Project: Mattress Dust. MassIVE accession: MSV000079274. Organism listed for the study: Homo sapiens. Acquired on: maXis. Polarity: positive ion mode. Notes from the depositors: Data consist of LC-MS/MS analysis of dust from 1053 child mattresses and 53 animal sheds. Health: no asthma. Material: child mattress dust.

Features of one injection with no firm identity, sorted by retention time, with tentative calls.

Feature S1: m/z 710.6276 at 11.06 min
307.2627 352 C20H35O2+
308.2662 73
309.2787 74 C20H37O2+
311.2936 999 C20H39O2+
312.2986 205
323.2603 109
325.2724 227 C20H37O3+
326.2737 67
708.6106 71
710.6274 557 C43H84NO6+ (precursor)
ID: Ion formula probably C43H84NO6+. Confidence 0.51.

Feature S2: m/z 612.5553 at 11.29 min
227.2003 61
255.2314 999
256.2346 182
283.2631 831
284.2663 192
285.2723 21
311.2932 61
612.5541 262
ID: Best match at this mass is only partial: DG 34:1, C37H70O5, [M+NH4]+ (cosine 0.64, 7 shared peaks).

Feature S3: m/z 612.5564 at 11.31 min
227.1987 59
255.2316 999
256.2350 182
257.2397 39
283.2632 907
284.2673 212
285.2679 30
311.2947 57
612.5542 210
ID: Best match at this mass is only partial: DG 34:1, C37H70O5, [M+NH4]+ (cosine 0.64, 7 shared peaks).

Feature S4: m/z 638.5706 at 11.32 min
253.2168 79 C16H29O2+
255.2320 858 C16H31O2+
256.2356 231
281.2473 669 C18H33O2+
282.2490 129
283.2636 858 C18H35O2+
284.2668 250
309.2782 999 C20H37O2+
310.2808 315
638.5704 539 C39H76NO5+ (precursor)
ID: C39H76NO5+; most likely C39H76NO5 as [M]+. No structure assigned. Confidence 0.76.
Candidates for C39H76NO5 [M]+, with the chance of each: 15% CCCCCCCCC=CCCCCCCCC(=O)OCC[N+](C)(CCO)CCOC(=O)CCCCCCCCCCCCC (in silico); 85% not listed

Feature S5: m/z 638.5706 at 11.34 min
255.2315 999 C16H31O2+
256.2344 155
281.2468 918 C18H33O2+
282.2505 203
283.2627 928 C18H35O2+
284.2670 181
309.2784 868 C20H37O2+
310.2819 254
311.2914 92 C20H39O2+
638.5709 558 C39H76NO5+ (precursor)
ID: C39H76NO5+; most likely C39H76NO5 as [M]+. No structure assigned. Confidence 0.76.
Candidates for C39H76NO5 [M]+, with the chance of each: 15% CCCCCCCCC=CCCCCCCCC(=O)OCC[N+](C)(CCO)CCOC(=O)CCCCCCCCCCCCC (in silico); 85% not listed

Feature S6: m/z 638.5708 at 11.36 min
255.2314 877 C16H31O2+
256.2355 164
281.2474 999 C18H33O2+
282.2507 167
283.2627 976 C18H35O2+
284.2670 255
309.2782 938 C20H37O2+
310.2818 201
311.2885 85
638.5716 562 C39H76NO5+ (precursor)
ID: C39H76NO5+; most likely C39H76NO5 as [M]+. No structure assigned. Confidence 0.76.
Candidates for C39H76NO5 [M]+, with the chance of each: 15% CCCCCCCCC=CCCCCCCCC(=O)OCC[N+](C)(CCO)CCOC(=O)CCCCCCCCCCCCC (in silico); 85% not listed

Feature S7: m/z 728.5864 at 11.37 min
133.0857 999
177.1116 835
221.1391 174
265.1608 123 C19H21O+
341.3411 169 C22H45O2+
385.3668 160 C24H49O3+
459.2827 190 C20H43O11+
711.5623 317 C38H79O11+ (NH3 lost)
712.5626 161 C37H78NO11+ (CH4 lost)
728.5875 408 C38H82NO11+ (precursor)
ID: Tentatively CCCCCCCCCCCCCCCCCCOCCOCCOCCOCCOCCOCCOCCOCCOCCOCCO or a related isomer (C38H78O11, [M+NH4]+). Confidence 0.52.
Candidates for C38H78O11 [M+NH4]+, with the chance of each: 38% CCCCCCCCCCCCCCCCCCOCCOCCOCCOCCOCCOCCOCCOCCOCCOCCO; 62% not listed

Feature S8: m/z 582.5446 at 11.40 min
227.1986 100 C14H27O2+
228.2074 71
255.2316 999 C16H31O2+
256.2348 193
282.2783 49 C18H36NO+
283.2627 950 C18H35O2+
284.2662 181
311.2940 105 C20H39O2+
580.6045 86
582.5447 299 C36H72NO4+ (precursor)
ID: Ion formula probably C36H72NO4+. Likely class: Fatty Acyls. Confidence 0.82.

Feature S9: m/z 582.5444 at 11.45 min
227.1995 102 C14H27O2+
255.2317 999 C16H31O2+
256.2340 177
282.2808 39
283.2628 980 C18H35O2+
284.2656 198
311.2934 144 C20H39O2+
579.5859 51
580.6006 29
582.5449 239 C36H72NO4+ (precursor)
ID: Ion formula probably C36H72NO4+. Likely class: Fatty Acyls. Confidence 0.82.

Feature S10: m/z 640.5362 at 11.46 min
133.0860 532
177.1121 371
255.2309 716 C16H31O2+
281.2460 790 C18H33O2+
282.2502 195
283.2628 999 C18H35O2+
284.2653 278
309.2783 657 C20H37O2+
623.5087 163 C34H71O9+ (NH3 lost)
638.5706 595
ID: Tentatively CCCCCCCCCCCCCCCCCCOCCOCCOCCOCCOCCOCCOCCOCCO or a related isomer (C34H70O9, [M+NH4]+). Likely class: Organooxygen compounds. Confidence 0.51.
Candidates for C34H70O9 [M+NH4]+, with the chance of each: 38% CCCCCCCCCCCCCCCCCCOCCOCCOCCOCCOCCOCCOCCOCCO; 62% not listed

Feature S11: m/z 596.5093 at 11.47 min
133.0857 999
134.0893 100
177.1115 538
178.1157 118
221.1382 137
283.1743 121 C12H27O7+
327.2025 251 C14H31O8+
341.3405 130
579.4828 257 C32H67O8+ (NH3 lost)
580.4877 97
ID: Tentatively CCCCCCCCCCCCCCCCCCOCCOCCOCCOCCOCCOCCOCCO or a related isomer (C32H66O8, [M+NH4]+). Likely class: Organooxygen compounds. Confidence 0.52.
Candidates for C32H66O8 [M+NH4]+, with the chance of each: 52% CCCCCCCCCCCCCCCCCCOCCOCCOCCOCCOCCOCCOCCO; 48% not listed

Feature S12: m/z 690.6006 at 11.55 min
93.0702 23
95.0852 32
305.2441 21
307.2622 702 C20H35O2+
308.2652 176
309.2779 999 C20H37O2+
310.2817 270
311.2891 114
688.5890 21
690.6009 431 C43H80NO5+ (precursor)
ID: C43H80NO5+; most likely C43H80NO5 as [M]+. No structure assigned. Confidence 0.75.
Candidates for C43H80NO5 [M]+, with the chance of each: 34% CCCCCC=CCC=CCCCCCCCC(=O)OCC[N+](C)(CCO)CCOC(=O)CCCCCCCC=CCCCCCCCC; 66% not listed

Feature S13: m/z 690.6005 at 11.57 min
95.0839 27
109.1012 31
305.2460 37
306.2543 24
307.2620 656 C20H35O2+
308.2667 169
309.2778 999 C20H37O2+
310.2812 207
311.2916 81 C20H39O2+
690.6004 405 C43H80NO5+ (precursor)
ID: C43H80NO5+; most likely C43H80NO5 as [M]+. No structure assigned. Confidence 0.75.
Candidates for C43H80NO5 [M]+, with the chance of each: 34% CCCCCC=CCC=CCCCCCCCC(=O)OCC[N+](C)(CCO)CCOC(=O)CCCCCCCC=CCCCCCCCC; 66% not listed

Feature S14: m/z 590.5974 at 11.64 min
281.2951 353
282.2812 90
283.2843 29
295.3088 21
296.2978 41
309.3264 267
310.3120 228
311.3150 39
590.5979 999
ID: Candidate ion formulas, none certain: C38H76N3O+ 0.69. Top candidate: [M+H]+ of C38H75N3O. Under C38H76N3O+: peaks explained: 310.3120 C20H40NO+, 309.3264 C20H41N2+, 296.2978 C19H38NO+, 295.3088 C19H39N2+, 282.2812 C18H36NO+, 281.2951 C18H37N2+.

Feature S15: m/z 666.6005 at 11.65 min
281.2481 135 C18H33O2+
283.2629 999 C18H35O2+
284.2659 217
307.2607 161 C20H35O2+
308.2671 45
309.2786 839 C20H37O2+
310.2809 201
311.2924 83 C20H39O2+
664.5885 111
666.6000 369 C41H80NO5+ (precursor)
ID: C41H80NO5+; most likely C41H80NO5 as [M]+. No structure assigned. Confidence 0.88.
Candidates for C41H80NO5 [M]+, with the chance of each: 20% CCCCCCCCC=CCCCCCCCC(=O)OCC[N+](C)(CCO)CCOC(=O)CCCCCCCCCCCCCCC (in silico); 80% not listed

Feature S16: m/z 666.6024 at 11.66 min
281.2463 60 C18H33O2+
282.2504 26
283.2628 999 C18H35O2+
284.2656 201
307.2626 69 C20H35O2+
309.2787 823 C20H37O2+
310.2812 200
311.2904 43
664.5850 23
666.6014 287 C41H80NO5+ (precursor)
ID: C41H80NO5+; most likely C41H80NO5 as [M]+. No structure assigned. Confidence 0.88.
Candidates for C41H80NO5 [M]+, with the chance of each: 20% CCCCCCCCC=CCCCCCCCC(=O)OCC[N+](C)(CCO)CCOC(=O)CCCCCCCCCCCCCCC (in silico); 80% not listed

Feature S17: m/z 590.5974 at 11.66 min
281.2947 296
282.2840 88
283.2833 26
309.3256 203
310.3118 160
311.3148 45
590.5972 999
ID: Candidate ion formulas, none certain: C38H76N3O+ 0.64. Top candidate: [M+H]+ of C38H75N3O. Under C38H76N3O+: assigned ions: 310.3118 C20H40NO+, 309.3256 C20H41N2+, 281.2947 C18H37N2+.

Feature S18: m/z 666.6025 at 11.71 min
281.2462 46 C18H33O2+
283.2633 999 C18H35O2+
284.2661 173
285.2675 22
309.2787 890 C20H37O2+
310.2827 192
311.2923 54 C20H39O2+
666.6024 278 C41H80NO5+ (precursor)
ID: C41H80NO5+; most likely C41H80NO5 as [M]+. No structure assigned. Confidence 0.88.
Candidates for C41H80NO5 [M]+, with the chance of each: 20% CCCCCCCCC=CCCCCCCCC(=O)OCC[N+](C)(CCO)CCOC(=O)CCCCCCCCCCCCCCC (in silico); 80% not listed

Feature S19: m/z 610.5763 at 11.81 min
255.2323 223 C16H31O2+
256.2348 25
283.2635 999 C18H35O2+
284.2667 229
285.2679 21
311.2939 164 C20H39O2+
312.2974 68
610.5767 223 C38H76NO4+ (precursor)
ID: Ion formula probably C38H76NO4+. Confidence 0.82.
Candidates for C38H76NO4 [M]+, with the chance of each: 36% bis(2-hexadecanoyloxyethyl)-dimethylazanium, CCCCCCCCCCCCCCCC(=O)OCC[N+](C)(C)CCOC(=O)CCCCCCCCCCCCCCC; 64% not listed

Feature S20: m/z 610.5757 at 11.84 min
255.2314 230 C16H31O2+
256.2346 54
283.2632 999 C18H35O2+
284.2661 203
285.2673 29
311.2932 200 C20H39O2+
312.2985 42
610.5762 234 C38H76NO4+ (precursor)
ID: Ion formula probably C38H76NO4+. Confidence 0.82.
Candidates for C38H76NO4 [M]+, with the chance of each: 36% bis(2-hexadecanoyloxyethyl)-dimethylazanium, CCCCCCCCCCCCCCCC(=O)OCC[N+](C)(C)CCOC(=O)CCCCCCCCCCCCCCC; 64% not listed

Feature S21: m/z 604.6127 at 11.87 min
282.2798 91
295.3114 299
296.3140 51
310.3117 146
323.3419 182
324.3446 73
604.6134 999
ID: Candidate ion formulas, none certain: C39H78N3O+ 0.08.

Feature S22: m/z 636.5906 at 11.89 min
255.2315 73 C16H31O2+
282.2788 48 C18H36NO+
283.2632 999 C18H35O2+
284.2655 98
309.2791 281 C20H37O2+
310.2833 117
311.2957 126 C20H39O2+
634.5410 45
634.9310 48
636.5887 136 C40H78NO4+ (precursor)
ID: C40H78NO4+; most likely C40H78NO4 as [M]+. No structure assigned. Confidence 0.86.
Candidates for C40H78NO4 [M]+, with the chance of each: 21% CCCCCCCCC=CCCCCCCCC(=O)OCC[N+](C)(C)CCOC(=O)CCCCCCCCCCCCCCC (in silico); 79% not listed

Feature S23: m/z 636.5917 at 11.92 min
255.2301 57 C16H31O2+
281.2480 51 C18H33O2+
282.2775 34
283.2629 999 C18H35O2+
284.2654 112
309.2768 481 C20H37O2+
310.2804 97
311.2962 96 C20H39O2+
634.4268 31
636.5876 185 C40H78NO4+ (precursor)
ID: C40H78NO4+; most likely C40H78NO4 as [M]+. No structure assigned. Likely class: Fatty Acyls. Confidence 0.87.
Candidates for C40H78NO4 [M]+, with the chance of each: 21% CCCCCCCCC=CCCCCCCCC(=O)OCC[N+](C)(C)CCOC(=O)CCCCCCCCCCCCCCC (in silico); 79% not listed

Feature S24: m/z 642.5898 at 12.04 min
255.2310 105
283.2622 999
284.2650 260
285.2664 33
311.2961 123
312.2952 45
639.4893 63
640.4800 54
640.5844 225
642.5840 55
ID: Ion formula probably C39H78NO5+. The selected precursor is its M+2 isotope peak. Confidence 0.53.

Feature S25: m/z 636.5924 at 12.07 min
255.2307 20
281.2487 86 C18H33O2+
283.2631 999 C18H35O2+
284.2671 145
285.2695 24
309.2782 693 C20H37O2+
310.2814 180
311.2933 99 C20H39O2+
312.2920 20
636.5903 329 C40H78NO4+ (precursor)
ID: C40H78NO4+; most likely C40H78NO4 as [M]+. No structure assigned. Likely class: Fatty Acyls. Confidence 0.87.
Candidates for C40H78NO4 [M]+, with the chance of each: 21% CCCCCCCCC=CCCCCCCCC(=O)OCC[N+](C)(C)CCOC(=O)CCCCCCCCCCCCCCC (in silico); 79% not listed

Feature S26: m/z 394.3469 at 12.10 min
106.0664 8
134.0965 202 C9H12N+
135.0997 21
322.2521 26 C23H32N+ (*C(C)(C)c1ccc(Nc2ccc(C(C)(C)CC(C)(C)C)cc2)cc1)
323.2599 44
324.2622 16
355.2556 7
394.3466 999 C28H44N+ (precursor)
ID: [M+H]+ of C28H43N, probably DODPA, CC(C)(C)CC(C)(C)c1ccc(Nc2ccc(C(C)(C)CC(C)(C)C)cc2)cc1. Confidence 0.71.
Candidates for C28H43N [M+H]+, with the chance of each: 71% DODPA, CC(C)(C)CC(C)(C)c1ccc(Nc2ccc(C(C)(C)CC(C)(C)C)cc2)cc1; 12% CCCCCC(C)(C)c1ccc(Nc2ccc(C(C)(C)CCCCC)cc2)cc1; 4% CCC(C)(C)C(C)(C)c1ccc(Nc2ccc(C(C)(C)C(C)(C)CC)cc2)cc1; 13% not listed

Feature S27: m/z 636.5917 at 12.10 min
281.2470 125 C18H33O2+
282.2517 27
283.2626 999 C18H35O2+
284.2664 130
309.2786 761 C20H37O2+
310.2817 191
311.2924 133 C20H39O2+
312.2988 39
636.5917 342 C40H78NO4+ (precursor)
ID: C40H78NO4+; most likely C40H78NO4 as [M]+. No structure assigned. Confidence 0.87.
Candidates for C40H78NO4 [M]+, with the chance of each: 21% CCCCCCCCC=CCCCCCCCC(=O)OCC[N+](C)(C)CCOC(=O)CCCCCCCCCCCCCCC (in silico); 79% not listed

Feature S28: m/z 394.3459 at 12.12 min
134.0961 282 C9H12N+
322.2507 123 C23H32N+ (C5H12 lost)
323.2656 59
324.2658 51 C23H34N+ (C5H10 lost)
337.2745 55
394.3450 999 C28H44N+ (precursor)
ID: [M+H]+ of C28H43N; best candidate, uncertain: DODPA, CC(C)(C)CC(C)(C)c1ccc(Nc2ccc(C(C)(C)CC(C)(C)C)cc2)cc1. Confidence 0.52.
Candidates for C28H43N [M+H]+, with the chance of each: 52% DODPA, CC(C)(C)CC(C)(C)c1ccc(Nc2ccc(C(C)(C)CC(C)(C)C)cc2)cc1; 10% CCCCCC(C)(C)c1ccc(Nc2ccc(C(C)(C)CCCCC)cc2)cc1; 6% CCC(C)(C)C(C)(C)c1ccc(Nc2ccc(C(C)(C)C(C)(C)CC)cc2)cc1; 32% not listed

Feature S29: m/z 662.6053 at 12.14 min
283.2614 469 C18H35O2+
307.2623 43 C20H35O2+
309.2782 999 C20H37O2+
310.2826 149
311.2925 101 C20H39O2+
662.6031 162 C42H80NO4+ (precursor)
ID: Tentatively dimethyl-bis[2-[(Z)-octadec-9-enoyl]oxyethyl]azanium, CCCCCCCCC=CCCCCCCCC(=O)OCC[N+](C)(C)CCOC(=O)CCCCCCCC=CCCCCCCCC or a related isomer (C42H80NO4, [M]+). A better scan would help confirm this. Confidence 0.57.
Candidates for C42H80NO4 [M]+, with the chance of each: 57% dimethyl-bis[2-[(Z)-octadec-9-enoyl]oxyethyl]azanium, CCCCCCCCC=CCCCCCCCC(=O)OCC[N+](C)(C)CCOC(=O)CCCCCCCC=CCCCCCCCC; 43% not listed

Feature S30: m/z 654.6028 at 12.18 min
255.2313 52 C16H31O2+
269.2469 76 C17H33O2+
283.2629 999 C18H35O2+
284.2664 195
297.2779 240 C19H37O2+
298.2793 39
311.2935 174 C20H39O2+
312.2960 30
651.5389 30
654.6016 294 C40H80NO5+ (precursor)
ID: Ion formula probably C40H80NO5+.

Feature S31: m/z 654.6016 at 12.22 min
255.2299 61 C16H31O2+
269.2475 94 C17H33O2+
283.2629 999 C18H35O2+
284.2655 196
297.2781 256 C19H37O2+
298.2787 37
311.2945 134 C20H39O2+
312.2983 41
651.5476 22
654.6019 280 C40H80NO5+ (precursor)
ID: Ion formula probably C40H80NO5+.

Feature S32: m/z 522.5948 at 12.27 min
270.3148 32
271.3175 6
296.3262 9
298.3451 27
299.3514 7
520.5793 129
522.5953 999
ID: Ion formula C36H76N+; adduct and structure open.

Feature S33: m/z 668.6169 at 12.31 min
281.2470 70 C18H33O2+
283.2629 999 C18H35O2+
284.2661 221
297.2772 108 C19H37O2+
309.2763 341 C20H37O2+
310.2821 100
311.2934 728 C20H39O2+
312.2980 112
666.6011 167
668.6174 297 C41H82NO5+ (precursor)
ID: Ion formula probably C41H82NO5+.

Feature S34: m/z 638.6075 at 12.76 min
283.2631 945 C18H35O2+
284.2662 263
309.2819 35
311.2942 999 C20H39O2+
312.2975 202
635.5523 116
636.5594 132
638.6058 290 C40H80NO4+ (precursor)
ID: Ion formula probably C40H80NO4+. Confidence 0.85.
